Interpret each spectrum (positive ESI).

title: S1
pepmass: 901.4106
120.0857[7]
199.1071[7]
227.1038[6]
229.1560[19] C11H21N2O3+
279.1173[6]
288.1375[11]
300.1544[6] C17H22N3S+
318.1653[100] C17H24N3OS+
319.1671[13]
350.1471[7]
419.1752[10]
437.1877[12]
465.2343[14]
474.2420[8]
495.2038[9]
556.2556[6]
557.2582[7]
566.2418[22]
567.2437[8]
584.2517[14]
585.2599[13]
901.4105[17] precursor
Assignment: Tentative composition C42H61N8O12S+. RT 3.9 min.

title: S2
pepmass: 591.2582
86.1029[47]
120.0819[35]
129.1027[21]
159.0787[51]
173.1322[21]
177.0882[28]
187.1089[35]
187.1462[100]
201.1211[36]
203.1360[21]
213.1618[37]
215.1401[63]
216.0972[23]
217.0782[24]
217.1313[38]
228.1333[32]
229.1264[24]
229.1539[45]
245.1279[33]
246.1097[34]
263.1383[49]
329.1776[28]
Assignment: Fragments with one fitting formula: 129.1027 C6H13N2O+, 120.0819 C8H10N+. Possible markers: 120.0819 (phenylalanine immonium). No confident formula. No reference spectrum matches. RT 3.9 min.

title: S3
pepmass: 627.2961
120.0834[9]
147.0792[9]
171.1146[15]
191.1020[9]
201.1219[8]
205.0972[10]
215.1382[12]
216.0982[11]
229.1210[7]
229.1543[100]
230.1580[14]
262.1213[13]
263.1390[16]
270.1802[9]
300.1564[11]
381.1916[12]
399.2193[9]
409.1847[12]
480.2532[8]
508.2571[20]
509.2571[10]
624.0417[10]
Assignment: No confident formula. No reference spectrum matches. RT 3.9 min.

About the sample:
Species: Mus musculus
MS platform: maXis 4G
Material: duodenum
Extract: methanol-water (7:3)
Treatment: taurocholic acid gavage
Data set: Bile acids gavage experiment
